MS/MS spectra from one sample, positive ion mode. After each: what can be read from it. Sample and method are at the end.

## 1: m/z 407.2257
70.0648,"83" = C4H8N+
84.0801,"127" = C5H10N+
86.0962,"117" = C5H12N+
120.0799,"52"
129.1020,"148" = C6H13N2O+
183.1484,"62"
197.1281,"385" = C10H17N2O2+
210.0795,"1000" = C13H10N2O+•
211.0833,"89"
211.1046,"125"
211.1435,"557" = C11H19N2O2+ (loss of C7H13N2NaO3)
212.1470,"89"
308.1597,"211"
407.2265,"729" = precursor
What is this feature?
Likely formula C18H32N4O5 ([M+Na]+, ion C18H32N4NaO5+). Another ion of the same compound would help confirm this. (p = 0.77). Eluted at 106 s.

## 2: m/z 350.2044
70.0651,"87" = C4H8N+
84.0443,"59" = C4H6NO+
84.0807,"72" = C5H10N+
86.0962,"122" = C5H12N+
110.0714,"51" = C5H8N3+
129.1022,"85" = C6H13N2O+
138.0521,"124" = C5H9NNaO2+
253.1519,"117" = C11H22N2NaO3+ (loss of C5H7NO)
350.2044,"1000" = precursor
Best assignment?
Tentatively Leu-Val-Pro, CC(C)CC(N)C(=O)NC(C(=O)N1CCCC1C(=O)O)C(C)C or a related isomer (C16H29N3O4, [M+Na]+). Class: Carboxylic acids and derivatives. Another ion of the same compound would help confirm this. (p = 0.51). Eluted at 90 s.

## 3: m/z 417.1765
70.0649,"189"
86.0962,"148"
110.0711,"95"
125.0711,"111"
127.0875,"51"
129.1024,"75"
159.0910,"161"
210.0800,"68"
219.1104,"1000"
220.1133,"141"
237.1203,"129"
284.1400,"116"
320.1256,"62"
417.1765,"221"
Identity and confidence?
Formula candidates: C20H25N4O6+ (score 0.63, explains 100%). The first would be C20H24N4O6 as [M+H]+. Under C20H25N4O6+: fragments: 284.1400 C16H18N3O2+, 237.1203 C7H17N4O5+, 159.0910 C10H11N2+, 129.1024 C6H13N2O+, 127.0875 C6H11N2O+, 125.0711 C6H9N2O+, 110.0711 C5H8N3+, 86.0962 C5H12N+, 70.0649 C4H8N+. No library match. Eluted at 97 s.

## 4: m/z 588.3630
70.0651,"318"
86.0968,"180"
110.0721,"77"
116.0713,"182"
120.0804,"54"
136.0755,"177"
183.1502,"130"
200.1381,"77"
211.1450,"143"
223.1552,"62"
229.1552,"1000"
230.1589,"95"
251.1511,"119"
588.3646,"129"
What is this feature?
Low-mass fragments fit 116.0713 C5H10NO2+, 86.0968 C5H12N+, 70.0651 C4H8N+. Often a marker: 86.0968 (leucine or isoleucine immonium), 70.0651 (proline immonium); isomers are possible. No formula scored well. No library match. Eluted at 454 s.

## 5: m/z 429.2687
70.0648,"501" = C4H8N+
72.0810,"77" = C4H10N+
86.0962,"371" = C5H12N+
110.0710,"90" = C5H8N3+
183.1496,"168"
197.1285,"66" = C10H17N2O2+
203.1026,"603" = C8H15N2O4+
211.1439,"64" = C11H19N2O2+
215.1393,"679" = C10H19N2O3+
216.1430,"116"
232.0621,"1000"
233.0655,"93"
244.1297,"127" = C10H18N3O4+ (loss of C10H19NO2)
429.2701,"240" = precursor
What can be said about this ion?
Ion formula C20H37N4O6+; adduct and structure open. Class: Polypeptides. (p = 0.99). Eluted at 93 s.

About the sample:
Mass spectrometer: impact
Preparation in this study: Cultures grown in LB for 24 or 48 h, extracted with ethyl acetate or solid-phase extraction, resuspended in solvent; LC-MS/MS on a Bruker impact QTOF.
Sample metadata: run type: medium control; time: 24 h; extract: solid-phase extraction; treatment: untreated control; medium: LB
Title: Burkholderia trimethoprim LB
Tags: Burkholderia, Trimethoprim
